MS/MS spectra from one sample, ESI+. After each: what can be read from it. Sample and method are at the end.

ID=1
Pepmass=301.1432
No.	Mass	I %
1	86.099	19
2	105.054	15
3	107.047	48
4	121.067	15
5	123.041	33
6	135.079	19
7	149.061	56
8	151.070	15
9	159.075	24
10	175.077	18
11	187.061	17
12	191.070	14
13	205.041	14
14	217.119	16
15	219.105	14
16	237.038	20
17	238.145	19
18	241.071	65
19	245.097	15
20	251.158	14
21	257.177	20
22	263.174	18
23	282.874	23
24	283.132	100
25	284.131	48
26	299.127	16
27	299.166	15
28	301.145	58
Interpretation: Losses from the precursor: H2O to 283.132. Fragments with one fitting formula: 105.054 C4H9O3+. Retention 2.6 min.

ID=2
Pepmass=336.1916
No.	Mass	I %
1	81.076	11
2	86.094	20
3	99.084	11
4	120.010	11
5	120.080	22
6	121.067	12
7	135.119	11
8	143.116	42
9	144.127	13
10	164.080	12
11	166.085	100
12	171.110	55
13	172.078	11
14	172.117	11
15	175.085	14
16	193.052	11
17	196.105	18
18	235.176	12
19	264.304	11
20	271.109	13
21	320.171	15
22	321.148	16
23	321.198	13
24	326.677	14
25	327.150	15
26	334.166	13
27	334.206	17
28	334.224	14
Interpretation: Ion formula probably C17H26N3O4+. Much of the strong signal is not assigned to this ion. Retention 2.5 min.

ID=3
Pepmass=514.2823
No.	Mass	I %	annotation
1	87.055	8
2	120.078	8
3	126.021	53	C2H8NO3S+
4	130.087	8
5	155.087	9	C9H15S+
6	169.095	9
7	195.113	9
8	197.131	12	C15H17+
9	198.140	11	C15H18+•
10	208.063	65	C7H14NO4S+
11	211.148	30	C16H19+
12	225.163	13	C17H21+
13	237.162	13
14	252.182	17
15	253.160	23
16	317.226	10	C24H29+
17	335.235	85	C24H31O+
18	336.238	18
19	353.245	17	C24H33O2+
20	460.251	100	C26H38NO4S+ (3 H2O lost)
21	461.251	21
22	478.258	64
23	479.266	12
24	496.268	16
25	511.187	10
26	511.254	20
27	512.280	15
28	514.286	38	C26H44NO7S+ (precursor)
Interpretation: Composition C26H44NO7S+; not identified further. Likely class: Steroids and steroid derivatives. Retention 2.6 min.
Ranked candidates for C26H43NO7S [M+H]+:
7-oxo-taurodeoxycholate, CC(CCC(=O)NCCS(=O)(=O)O)C1CCC2C3C(=O)CC4CC(O)CCC4(C)C3CC(O)C12C: 25%
CC(CCC(=O)NCCS(=O)(=O)O)C1C(O)CC2C3C(O)CC4CC(=O)CCC4(C)C3CCC21C (in silico): 5%
not listed: 70%

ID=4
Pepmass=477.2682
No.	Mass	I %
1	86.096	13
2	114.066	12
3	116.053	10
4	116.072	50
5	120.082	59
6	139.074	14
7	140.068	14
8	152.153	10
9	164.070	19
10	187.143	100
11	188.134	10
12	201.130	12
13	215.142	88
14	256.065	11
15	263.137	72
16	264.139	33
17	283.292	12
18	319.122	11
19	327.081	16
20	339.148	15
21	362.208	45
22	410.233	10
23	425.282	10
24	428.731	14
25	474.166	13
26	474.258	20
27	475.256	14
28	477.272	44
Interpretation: Composition C24H37N4O6+; not identified further. This scan alone may not settle the call. Retention 2.6 min.

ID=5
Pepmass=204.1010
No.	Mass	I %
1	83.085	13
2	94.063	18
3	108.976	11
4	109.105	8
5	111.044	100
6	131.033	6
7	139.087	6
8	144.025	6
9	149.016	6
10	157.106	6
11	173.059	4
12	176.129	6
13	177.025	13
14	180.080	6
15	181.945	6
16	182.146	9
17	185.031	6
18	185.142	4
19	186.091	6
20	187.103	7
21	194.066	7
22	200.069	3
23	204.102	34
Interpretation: Tentative formulas, best first: C12H14NO2+ (29% of fragment height). Under C12H14NO2+: peaks explained: 186.091 C12H12NO+, 173.059 C11H9O2+, 111.044 C6H7O2+, 83.085 C6H11+. Retention 2.7 min.

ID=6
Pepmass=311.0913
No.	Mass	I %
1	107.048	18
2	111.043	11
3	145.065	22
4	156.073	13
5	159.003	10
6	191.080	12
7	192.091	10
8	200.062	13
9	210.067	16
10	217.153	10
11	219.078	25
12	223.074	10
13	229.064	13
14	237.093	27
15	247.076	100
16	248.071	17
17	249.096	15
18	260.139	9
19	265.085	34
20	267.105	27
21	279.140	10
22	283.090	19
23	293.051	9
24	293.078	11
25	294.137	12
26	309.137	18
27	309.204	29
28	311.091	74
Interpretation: Composition C18H15O5+; not identified further. Retention 2.7 min.

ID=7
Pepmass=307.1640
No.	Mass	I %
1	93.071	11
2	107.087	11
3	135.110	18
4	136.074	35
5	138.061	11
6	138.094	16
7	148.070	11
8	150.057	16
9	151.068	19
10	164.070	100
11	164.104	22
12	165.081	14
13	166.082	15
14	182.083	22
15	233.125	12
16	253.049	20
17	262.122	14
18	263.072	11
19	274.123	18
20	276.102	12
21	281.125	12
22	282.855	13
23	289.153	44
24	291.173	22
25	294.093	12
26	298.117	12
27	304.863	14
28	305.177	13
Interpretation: Ion formula probably C16H23N2O4+. This scan alone may not settle the call. Retention 2.6 min.

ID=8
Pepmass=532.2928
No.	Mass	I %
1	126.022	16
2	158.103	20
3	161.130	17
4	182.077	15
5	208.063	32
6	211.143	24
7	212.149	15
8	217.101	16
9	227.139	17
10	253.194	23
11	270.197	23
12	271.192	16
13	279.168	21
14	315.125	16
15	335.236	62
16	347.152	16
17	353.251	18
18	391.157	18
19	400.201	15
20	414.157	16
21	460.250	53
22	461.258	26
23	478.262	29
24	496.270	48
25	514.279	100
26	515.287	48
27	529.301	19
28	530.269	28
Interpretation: Ion formula probably C26H46NO8S+. Retention 2.6 min.

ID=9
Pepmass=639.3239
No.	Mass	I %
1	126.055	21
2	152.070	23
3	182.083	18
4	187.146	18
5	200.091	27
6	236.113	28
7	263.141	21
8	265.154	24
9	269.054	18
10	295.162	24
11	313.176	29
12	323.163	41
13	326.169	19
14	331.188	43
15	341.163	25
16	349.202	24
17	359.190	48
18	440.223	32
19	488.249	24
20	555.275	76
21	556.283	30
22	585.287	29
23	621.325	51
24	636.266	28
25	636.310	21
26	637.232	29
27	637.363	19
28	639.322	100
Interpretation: Fragments with one fitting formula: 152.070 C8H10NO2+, 126.055 C6H8NO2+. Retention 2.6 min.

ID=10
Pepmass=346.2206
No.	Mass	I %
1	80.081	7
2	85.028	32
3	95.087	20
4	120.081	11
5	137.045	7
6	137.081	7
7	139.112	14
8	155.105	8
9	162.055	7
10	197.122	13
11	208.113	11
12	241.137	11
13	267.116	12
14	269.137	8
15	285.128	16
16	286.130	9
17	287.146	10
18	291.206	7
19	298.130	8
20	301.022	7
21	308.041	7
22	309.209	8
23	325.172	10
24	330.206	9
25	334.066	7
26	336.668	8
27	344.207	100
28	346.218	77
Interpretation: Losses from the precursor: C3H9N to 287.146. Fragments with one fitting formula: 139.112 C9H15O+, 120.081 C8H10N+, 85.028 C4H5O2+. Tentative formulas, best first: C17H32NO6+ (35% of fragment height). Retention 2.6 min.

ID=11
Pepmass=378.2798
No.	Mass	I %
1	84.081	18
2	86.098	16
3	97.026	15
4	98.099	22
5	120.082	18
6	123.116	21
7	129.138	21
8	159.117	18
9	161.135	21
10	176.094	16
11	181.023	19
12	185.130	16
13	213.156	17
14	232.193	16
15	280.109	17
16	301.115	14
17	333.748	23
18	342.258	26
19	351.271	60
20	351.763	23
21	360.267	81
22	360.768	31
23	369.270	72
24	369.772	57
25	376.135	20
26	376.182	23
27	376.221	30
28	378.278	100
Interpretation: Losses from the precursor: 2 H2O to 342.258. Fragments with one fitting formula: 84.081 C5H10N+. Commonly read as 84.081 (lysine or pipecolate immonium), though other structures fit. Retention 2.6 min.

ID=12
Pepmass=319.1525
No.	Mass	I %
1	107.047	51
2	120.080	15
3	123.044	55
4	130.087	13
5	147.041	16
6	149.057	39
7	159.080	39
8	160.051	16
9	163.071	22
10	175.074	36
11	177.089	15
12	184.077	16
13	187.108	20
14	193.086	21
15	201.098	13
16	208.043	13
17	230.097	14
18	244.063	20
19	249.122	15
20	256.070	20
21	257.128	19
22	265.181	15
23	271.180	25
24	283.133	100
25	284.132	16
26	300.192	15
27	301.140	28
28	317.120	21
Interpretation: Fragments with one fitting formula: 123.044 C7H7O2+, 120.080 C8H10N+. Commonly read as 120.080 (phenylalanine immonium), though other structures fit. Retention 2.6 min.

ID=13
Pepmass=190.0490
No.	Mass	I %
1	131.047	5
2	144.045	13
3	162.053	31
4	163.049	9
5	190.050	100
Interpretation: Ion formula probably C10H8NO3+. This scan alone may not settle the call. Retention 2.7 min.

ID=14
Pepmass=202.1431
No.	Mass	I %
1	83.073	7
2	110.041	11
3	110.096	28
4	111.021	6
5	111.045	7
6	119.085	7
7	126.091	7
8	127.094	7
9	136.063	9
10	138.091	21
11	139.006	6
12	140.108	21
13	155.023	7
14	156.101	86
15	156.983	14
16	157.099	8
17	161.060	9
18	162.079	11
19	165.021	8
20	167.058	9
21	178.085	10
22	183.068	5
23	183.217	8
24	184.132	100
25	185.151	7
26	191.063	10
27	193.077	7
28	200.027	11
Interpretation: Ion formula probably C10H20NO3+. The call may need more than this one scan. Retention 2.7 min.

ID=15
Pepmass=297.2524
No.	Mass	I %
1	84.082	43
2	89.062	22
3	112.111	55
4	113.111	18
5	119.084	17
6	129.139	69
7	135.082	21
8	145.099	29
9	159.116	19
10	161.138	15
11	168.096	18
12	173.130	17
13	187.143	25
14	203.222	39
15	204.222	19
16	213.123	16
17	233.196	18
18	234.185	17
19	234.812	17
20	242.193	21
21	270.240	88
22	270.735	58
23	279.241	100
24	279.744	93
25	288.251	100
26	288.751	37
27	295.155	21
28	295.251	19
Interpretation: Ion formula probably C17H33N2O2+. Much of the strong signal is not assigned to this ion. Retention 2.6 min.

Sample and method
Species: Mus musculus
MS platform: Bruker impact HD (Q-TOF)
Sample metadata: time: embryonic day 17.5; material: feces
Title: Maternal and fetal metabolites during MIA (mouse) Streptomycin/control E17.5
Keywords: microbiome, fetomaternal, pregnancy, antibiotics
Repository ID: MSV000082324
